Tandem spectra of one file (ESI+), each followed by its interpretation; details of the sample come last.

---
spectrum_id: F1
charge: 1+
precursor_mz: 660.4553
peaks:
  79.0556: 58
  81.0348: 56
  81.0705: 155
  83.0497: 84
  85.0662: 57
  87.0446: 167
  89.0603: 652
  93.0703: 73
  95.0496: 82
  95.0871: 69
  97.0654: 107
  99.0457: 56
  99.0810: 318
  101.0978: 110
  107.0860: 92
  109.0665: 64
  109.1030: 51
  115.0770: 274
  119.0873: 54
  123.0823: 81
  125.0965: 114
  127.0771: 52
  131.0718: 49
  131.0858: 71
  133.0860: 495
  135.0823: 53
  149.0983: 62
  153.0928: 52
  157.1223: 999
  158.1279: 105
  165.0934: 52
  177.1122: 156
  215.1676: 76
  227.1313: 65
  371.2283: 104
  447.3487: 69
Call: Fragments with one fitting formula: 157.1223 C9H17O2+, 133.0860 C6H13O3+, 131.0858 C10H11+, 125.0965 C8H13O+, 107.0860 C8H11+, 99.0810 C6H11O+, 97.0654 C6H9O+, 95.0496 C6H7O+, 93.0703 C7H9+, 89.0603 C4H9O2+, 87.0446 C4H7O2+, 83.0497 C5H7O+, 81.0705 C6H9+. Elutes at 4.1 min.

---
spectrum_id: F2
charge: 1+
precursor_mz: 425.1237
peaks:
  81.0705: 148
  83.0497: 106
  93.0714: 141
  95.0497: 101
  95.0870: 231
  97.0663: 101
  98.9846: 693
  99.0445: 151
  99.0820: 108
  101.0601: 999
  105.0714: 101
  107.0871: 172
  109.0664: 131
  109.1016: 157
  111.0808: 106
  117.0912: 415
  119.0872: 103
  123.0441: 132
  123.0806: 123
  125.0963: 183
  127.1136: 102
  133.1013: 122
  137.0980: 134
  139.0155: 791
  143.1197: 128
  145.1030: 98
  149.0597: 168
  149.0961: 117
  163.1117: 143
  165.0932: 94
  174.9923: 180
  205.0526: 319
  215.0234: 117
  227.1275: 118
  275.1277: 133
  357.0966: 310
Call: Fragments with one fitting formula: 163.1117 C11H15O+, 149.0961 C10H13O+, 133.1013 C10H13+, 125.0963 C8H13O+, 123.0806 C8H11O+, 123.0441 C7H7O2+, 117.0912 C6H13O2+, 111.0808 C7H11O+, 109.1016 C8H13+, 101.0601 C5H9O2+, 99.0445 C5H7O2+, 95.0497 C6H7O+, 83.0497 C5H7O+, 81.0705 C6H9+. Elutes at 4.2 min.

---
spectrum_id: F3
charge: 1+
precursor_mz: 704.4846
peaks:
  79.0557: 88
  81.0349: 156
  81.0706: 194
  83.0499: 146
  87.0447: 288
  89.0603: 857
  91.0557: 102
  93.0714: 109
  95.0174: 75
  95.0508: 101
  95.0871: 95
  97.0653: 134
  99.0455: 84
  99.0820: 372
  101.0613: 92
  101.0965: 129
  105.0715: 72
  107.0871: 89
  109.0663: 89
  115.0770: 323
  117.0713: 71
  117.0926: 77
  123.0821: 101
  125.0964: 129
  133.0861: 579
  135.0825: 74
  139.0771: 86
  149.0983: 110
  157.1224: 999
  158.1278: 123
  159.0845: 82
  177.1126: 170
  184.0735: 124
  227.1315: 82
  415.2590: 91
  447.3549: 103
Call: Fragments with one fitting formula: 157.1224 C9H17O2+, 133.0861 C6H13O3+, 125.0964 C8H13O+, 101.0965 C6H13O+, 97.0653 C6H9O+, 89.0603 C4H9O2+, 87.0447 C4H7O2+. Elutes at 4.1 min.

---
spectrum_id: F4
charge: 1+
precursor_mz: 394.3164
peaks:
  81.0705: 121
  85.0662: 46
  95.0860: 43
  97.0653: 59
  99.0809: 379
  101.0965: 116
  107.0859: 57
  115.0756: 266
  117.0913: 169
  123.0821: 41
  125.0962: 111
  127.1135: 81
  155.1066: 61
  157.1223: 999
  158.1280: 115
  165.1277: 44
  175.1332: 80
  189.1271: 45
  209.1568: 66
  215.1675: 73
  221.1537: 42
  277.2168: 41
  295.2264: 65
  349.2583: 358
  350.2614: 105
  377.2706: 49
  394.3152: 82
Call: Losses from the precursor: C2H7N to 349.2583. Ranked ion formulas (unconfirmed): C20H44NO6+ (78% of fragment height). If C20H44NO6+: fragment formulas: 349.2583 C18H37O6+, 295.2264 C18H31O3+, 277.2168 C18H29O2+, 189.1271 C13H17O+, 175.1332 C9H19O3+, 165.1277 C11H17O+, 157.1223 C9H17O2+, 155.1066 C9H15O2+, 125.0962 C8H13O+, 117.0913 C6H13O2+, 115.0756 C6H11O2+, 107.0859 C8H11+, 101.0965 C6H13O+, 99.0809 C6H11O+, 97.0653 C6H9O+, 95.0860 C7H11+, 81.0705 C6H9+. Elutes at 4.2 min.

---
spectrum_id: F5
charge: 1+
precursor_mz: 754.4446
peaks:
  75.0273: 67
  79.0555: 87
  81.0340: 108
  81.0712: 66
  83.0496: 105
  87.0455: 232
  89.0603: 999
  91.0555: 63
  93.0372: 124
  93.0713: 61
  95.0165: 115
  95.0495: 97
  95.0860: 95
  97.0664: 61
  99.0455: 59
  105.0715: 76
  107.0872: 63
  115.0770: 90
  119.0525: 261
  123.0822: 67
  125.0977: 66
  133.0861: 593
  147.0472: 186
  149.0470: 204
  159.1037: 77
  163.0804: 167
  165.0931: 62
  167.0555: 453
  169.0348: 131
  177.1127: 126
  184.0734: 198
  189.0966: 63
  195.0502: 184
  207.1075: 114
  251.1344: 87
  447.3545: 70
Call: Fragments with one fitting formula: 133.0861 C6H13O3+, 95.0860 C7H11+, 95.0495 C6H7O+, 89.0603 C4H9O2+, 83.0496 C5H7O+, 81.0340 C5H5O+. Elutes at 4.2 min.

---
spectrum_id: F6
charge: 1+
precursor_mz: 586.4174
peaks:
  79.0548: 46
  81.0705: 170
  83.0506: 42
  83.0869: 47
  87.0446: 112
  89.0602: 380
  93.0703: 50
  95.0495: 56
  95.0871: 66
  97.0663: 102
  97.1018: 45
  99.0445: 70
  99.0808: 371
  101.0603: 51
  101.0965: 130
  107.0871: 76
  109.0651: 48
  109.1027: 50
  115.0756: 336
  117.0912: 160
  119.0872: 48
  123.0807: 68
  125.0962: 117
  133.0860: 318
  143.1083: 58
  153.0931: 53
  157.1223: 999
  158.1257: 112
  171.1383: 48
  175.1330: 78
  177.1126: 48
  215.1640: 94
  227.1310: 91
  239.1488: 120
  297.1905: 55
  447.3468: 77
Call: Fragments with one fitting formula: 157.1223 C9H17O2+, 133.0860 C6H13O3+, 125.0962 C8H13O+, 123.0807 C8H11O+, 117.0912 C6H13O2+, 115.0756 C6H11O2+, 101.0965 C6H13O+, 101.0603 C5H9O2+, 99.0808 C6H11O+, 99.0445 C5H7O2+, 95.0495 C6H7O+, 89.0602 C4H9O2+, 87.0446 C4H7O2+, 81.0705 C6H9+. Elutes at 4.3 min.

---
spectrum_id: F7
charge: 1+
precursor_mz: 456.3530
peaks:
  81.0704: 146  # C6H9+
  83.0498: 73  # C5H7O+
  85.0663: 77
  89.0603: 193  # C4H9O2+
  93.0704: 107  # C7H9+
  95.0496: 83  # C6H7O+
  95.0861: 149  # C7H11+
  99.0456: 135
  101.0600: 100  # C5H9O2+
  101.0964: 80  # C6H13O+
  107.0859: 150  # C8H11+
  109.0652: 125  # C7H9O+
  109.1016: 113  # C8H13+
  117.0912: 198  # C6H13O2+
  119.0856: 100  # C9H11+
  121.1028: 113
  123.0807: 118  # C8H11O+
  125.0963: 190  # C8H13O+
  127.1135: 78
  131.1067: 999  # C7H15O2+
  132.1104: 93
  133.1029: 78
  135.0807: 76  # C9H11O+
  149.0960: 123  # C10H13O+
  151.1118: 77  # C10H15O+
  153.0913: 75  # C9H13O2+
  165.0909: 74  # C10H13O2+
  167.1088: 82
  171.1380: 82  # C10H19O2+
  183.1019: 77  # C10H15O3+
  189.1510: 160  # C13H19N+•
  269.1556: 82
  377.2697: 114
  395.2804: 84
  439.2387: 102
  447.3469: 90
Call: Ion C22H50NO8+, likely [M+NH4]+ of C22H46O8; structure open. Likely class: Organooxygen compounds. This scan alone may not settle the call. Confidence 0.92. Elutes at 4.3 min.
Ranked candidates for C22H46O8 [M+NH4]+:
  COCC(C)OCC(C)OCC(C)OCC(C)OCC(C)OCC(C)OCC(C)O (20%)
  COC(C)COC(C)COC(C)COC(C)COC(C)COC(C)COC(C)CO (6%)
  CC(O)CCOC(C)COC(C)COC(C)COC(C)COC(C)COC(C)CO (3%)
  not listed (71%)

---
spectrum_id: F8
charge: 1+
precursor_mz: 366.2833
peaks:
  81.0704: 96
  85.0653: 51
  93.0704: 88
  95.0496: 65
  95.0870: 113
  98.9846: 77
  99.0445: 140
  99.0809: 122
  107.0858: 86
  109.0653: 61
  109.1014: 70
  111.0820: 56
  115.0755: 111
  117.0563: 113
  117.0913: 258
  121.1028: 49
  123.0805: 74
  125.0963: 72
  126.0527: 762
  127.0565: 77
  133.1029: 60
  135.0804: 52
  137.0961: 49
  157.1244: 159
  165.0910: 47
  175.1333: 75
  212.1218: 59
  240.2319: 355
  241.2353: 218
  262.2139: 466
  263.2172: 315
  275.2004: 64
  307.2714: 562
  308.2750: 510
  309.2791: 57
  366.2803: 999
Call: Fragments with one fitting formula: 137.0961 C9H13O+, 135.0804 C9H11O+, 125.0963 C8H13O+, 123.0805 C8H11O+, 117.0913 C6H13O2+, 115.0755 C6H11O2+, 109.1014 C8H13+, 109.0653 C7H9O+, 107.0858 C8H11+, 99.0809 C6H11O+, 99.0445 C5H7O2+, 95.0496 C6H7O+, 93.0704 C7H9+, 85.0653 C5H9O+, 81.0704 C6H9+. Elutes at 4.3 min.

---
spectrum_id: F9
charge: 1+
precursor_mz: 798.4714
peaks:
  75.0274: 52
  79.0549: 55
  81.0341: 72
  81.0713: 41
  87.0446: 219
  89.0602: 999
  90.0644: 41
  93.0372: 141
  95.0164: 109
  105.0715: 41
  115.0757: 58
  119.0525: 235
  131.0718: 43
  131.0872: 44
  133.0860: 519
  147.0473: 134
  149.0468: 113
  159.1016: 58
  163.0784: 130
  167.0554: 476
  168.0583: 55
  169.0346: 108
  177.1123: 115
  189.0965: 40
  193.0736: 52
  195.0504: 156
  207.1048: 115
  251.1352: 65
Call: Fragments with one fitting formula: 159.1016 C8H15O3+, 133.0860 C6H13O3+, 115.0757 C6H11O2+, 89.0602 C4H9O2+, 87.0446 C4H7O2+, 81.0341 C5H5O+. Elutes at 4.2 min.

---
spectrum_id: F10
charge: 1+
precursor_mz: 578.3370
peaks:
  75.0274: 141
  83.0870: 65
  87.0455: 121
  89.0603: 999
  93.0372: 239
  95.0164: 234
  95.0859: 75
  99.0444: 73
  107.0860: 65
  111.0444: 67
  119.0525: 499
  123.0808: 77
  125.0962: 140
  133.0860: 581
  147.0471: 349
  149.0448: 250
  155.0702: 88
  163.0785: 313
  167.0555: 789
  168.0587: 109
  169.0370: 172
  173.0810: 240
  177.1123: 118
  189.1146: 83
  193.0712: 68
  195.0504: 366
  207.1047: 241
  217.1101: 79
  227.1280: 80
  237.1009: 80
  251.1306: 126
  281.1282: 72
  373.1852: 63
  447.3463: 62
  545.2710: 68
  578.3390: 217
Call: Fragments with one fitting formula: 173.0810 C8H13O4+, 155.0702 C8H11O3+, 149.0448 C5H9O5+, 133.0860 C6H13O3+, 125.0962 C8H13O+, 123.0808 C8H11O+, 111.0444 C6H7O2+, 107.0860 C8H11+, 99.0444 C5H7O2+, 95.0859 C7H11+, 89.0603 C4H9O2+. Ranked ion formulas (unconfirmed): C28H52NO9S+ (90% of fragment height). Elutes at 4.1 min.

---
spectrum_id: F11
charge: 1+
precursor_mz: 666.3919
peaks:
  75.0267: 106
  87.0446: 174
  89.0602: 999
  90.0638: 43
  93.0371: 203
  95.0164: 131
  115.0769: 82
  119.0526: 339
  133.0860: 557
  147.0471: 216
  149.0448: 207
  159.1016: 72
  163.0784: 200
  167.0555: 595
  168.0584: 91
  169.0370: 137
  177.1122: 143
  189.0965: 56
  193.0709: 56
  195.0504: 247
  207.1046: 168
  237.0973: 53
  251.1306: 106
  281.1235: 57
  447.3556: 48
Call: Fragments with one fitting formula: 159.1016 C8H15O3+, 149.0448 C5H9O5+, 133.0860 C6H13O3+, 89.0602 C4H9O2+, 87.0446 C4H7O2+. Elutes at 4.1 min.

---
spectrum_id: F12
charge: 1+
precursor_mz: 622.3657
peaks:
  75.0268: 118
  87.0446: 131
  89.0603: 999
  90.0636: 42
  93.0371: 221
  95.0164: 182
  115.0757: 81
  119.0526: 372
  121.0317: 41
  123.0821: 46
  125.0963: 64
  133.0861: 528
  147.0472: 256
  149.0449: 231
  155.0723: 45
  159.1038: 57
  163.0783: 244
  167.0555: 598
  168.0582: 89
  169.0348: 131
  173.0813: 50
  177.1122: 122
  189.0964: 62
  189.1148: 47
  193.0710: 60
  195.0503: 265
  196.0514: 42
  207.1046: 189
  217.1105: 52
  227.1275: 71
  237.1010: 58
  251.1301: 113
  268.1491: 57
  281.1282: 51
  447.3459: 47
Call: Fragments with one fitting formula: 173.0813 C8H13O4+, 149.0449 C5H9O5+, 133.0861 C6H13O3+, 125.0963 C8H13O+, 115.0757 C6H11O2+, 89.0603 C4H9O2+, 87.0446 C4H7O2+. Elutes at 4.1 min.

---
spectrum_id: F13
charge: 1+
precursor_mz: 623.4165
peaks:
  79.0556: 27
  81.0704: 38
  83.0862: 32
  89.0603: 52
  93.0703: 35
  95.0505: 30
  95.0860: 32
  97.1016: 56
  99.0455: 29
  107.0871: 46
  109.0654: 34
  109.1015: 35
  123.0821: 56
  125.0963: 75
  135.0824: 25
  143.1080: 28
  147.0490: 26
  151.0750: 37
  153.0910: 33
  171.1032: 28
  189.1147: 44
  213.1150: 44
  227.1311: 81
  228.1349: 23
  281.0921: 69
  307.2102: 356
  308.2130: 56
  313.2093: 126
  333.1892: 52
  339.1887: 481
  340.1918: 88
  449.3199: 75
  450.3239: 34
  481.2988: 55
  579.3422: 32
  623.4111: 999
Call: Fragments with one fitting formula: 125.0963 C8H13O+, 109.1015 C8H13+, 109.0654 C7H9O+, 97.1016 C7H13+, 95.0860 C7H11+, 93.0703 C7H9+, 89.0603 C4H9O2+, 83.0862 C6H11+, 81.0704 C6H9+. Elutes at 4.2 min.

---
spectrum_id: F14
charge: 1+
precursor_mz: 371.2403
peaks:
  329.1931: 110  # C15H30NaO6+ (loss of C3H6)
  330.1964: 23
  371.2401: 999  # C18H36NaO6+ precursor
Call: Ion C18H36NaO6+, likely [M+Na]+ of C18H36O6; structure open. Confidence 0.96. Elutes at 4.2 min.

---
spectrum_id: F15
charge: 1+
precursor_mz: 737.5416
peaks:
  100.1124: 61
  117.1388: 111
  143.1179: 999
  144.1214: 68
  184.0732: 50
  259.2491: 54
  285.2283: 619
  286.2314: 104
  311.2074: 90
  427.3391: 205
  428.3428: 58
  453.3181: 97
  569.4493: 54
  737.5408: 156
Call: Fragments with one fitting formula: 143.1179 C7H15N2O+, 117.1388 C6H17N2+, 100.1124 C6H14N+. Elutes at 4.2 min.

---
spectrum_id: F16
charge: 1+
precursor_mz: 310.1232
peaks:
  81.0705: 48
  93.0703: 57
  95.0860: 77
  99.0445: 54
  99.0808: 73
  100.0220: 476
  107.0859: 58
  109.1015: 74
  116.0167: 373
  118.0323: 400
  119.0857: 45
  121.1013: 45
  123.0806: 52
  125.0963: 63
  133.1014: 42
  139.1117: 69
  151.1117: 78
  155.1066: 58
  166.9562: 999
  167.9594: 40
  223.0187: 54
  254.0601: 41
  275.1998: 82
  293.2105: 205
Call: Fragments with one fitting formula: 155.1066 C9H15O2+, 151.1117 C10H15O+, 139.1117 C9H15O+, 125.0963 C8H13O+, 123.0806 C8H11O+, 109.1015 C8H13+, 107.0859 C8H11+, 99.0808 C6H11O+, 99.0445 C5H7O2+, 95.0860 C7H11+, 93.0703 C7H9+. Elutes at 4.2 min.

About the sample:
Species named by the depositors: Bike
Instrument: Q Exactive
Study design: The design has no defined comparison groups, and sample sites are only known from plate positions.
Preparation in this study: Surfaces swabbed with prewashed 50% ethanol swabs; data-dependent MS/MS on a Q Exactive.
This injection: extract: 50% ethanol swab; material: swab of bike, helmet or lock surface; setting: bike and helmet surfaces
Title: Wide MS Course Human Habitat Group 1
